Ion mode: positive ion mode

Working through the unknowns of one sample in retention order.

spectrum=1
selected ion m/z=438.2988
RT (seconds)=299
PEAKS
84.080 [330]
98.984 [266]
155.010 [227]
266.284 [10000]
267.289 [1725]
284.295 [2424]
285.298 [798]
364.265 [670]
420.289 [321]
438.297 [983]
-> Likely the lipid LPE O-16:1 (C21H44NO6P, [M+H]+). This scan alone may not settle the call. Confidence 0.87.
Assigned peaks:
- 438.297 C21H45NO6P+ (precursor)
- 266.284 C18H36N+ loss of C3H9O6P

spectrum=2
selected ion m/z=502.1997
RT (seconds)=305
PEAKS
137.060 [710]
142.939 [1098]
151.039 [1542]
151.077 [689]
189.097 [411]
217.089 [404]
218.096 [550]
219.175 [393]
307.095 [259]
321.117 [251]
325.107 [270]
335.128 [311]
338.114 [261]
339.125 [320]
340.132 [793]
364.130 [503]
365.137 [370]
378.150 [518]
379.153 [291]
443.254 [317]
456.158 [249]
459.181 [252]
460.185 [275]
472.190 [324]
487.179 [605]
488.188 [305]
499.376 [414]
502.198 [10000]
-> Mass differences fit CH2O to 472.190, C2H6O to 456.158. No formula scored well. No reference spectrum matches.

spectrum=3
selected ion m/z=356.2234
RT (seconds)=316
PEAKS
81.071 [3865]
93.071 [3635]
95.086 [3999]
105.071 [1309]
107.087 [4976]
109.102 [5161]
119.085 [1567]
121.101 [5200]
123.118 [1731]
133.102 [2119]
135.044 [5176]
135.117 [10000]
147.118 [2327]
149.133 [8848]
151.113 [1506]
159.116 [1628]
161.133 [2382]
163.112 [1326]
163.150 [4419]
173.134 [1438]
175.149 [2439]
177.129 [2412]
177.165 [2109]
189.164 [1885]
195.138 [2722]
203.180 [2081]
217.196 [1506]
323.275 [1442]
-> Composition C22H30NO3+; not identified further. Likely class: Benzodioxoles. This scan alone may not settle the call. Confidence 0.94.
Assigned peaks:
- 217.196 C16H25+ loss of C6H5NO3
- 203.180 C15H23+ loss of C7H7NO3
- 195.138 C12H19O2+ loss of C10H11NO
- 189.164 C14H21+ loss of C8H9NO3
- 177.165 C13H21+ loss of C9H9NO3
- 177.129 C12H17O+ loss of C10H13NO2
- 175.149 C13H19+ loss of C9H11NO3
- 173.134 C13H17+ loss of C9H13NO3
- 163.150 C12H19+ loss of C10H11NO3
- 163.112 C11H15O+ loss of C11H15NO2
- 161.133 C12H17+ loss of C10H13NO3
- 151.113 C10H15O+
- 149.133 C11H17+
- 147.118 C11H15+
- 135.117 C10H15+
- 135.044 C8H7O2+
- 133.102 C10H13+
- 123.118 C9H15+
- 121.101 C9H13+
- 119.085 C9H11+
- 109.102 C8H13+
- 107.087 C8H11+
- 105.071 C8H9+
- 95.086 C7H11+
- 93.071 C7H9+
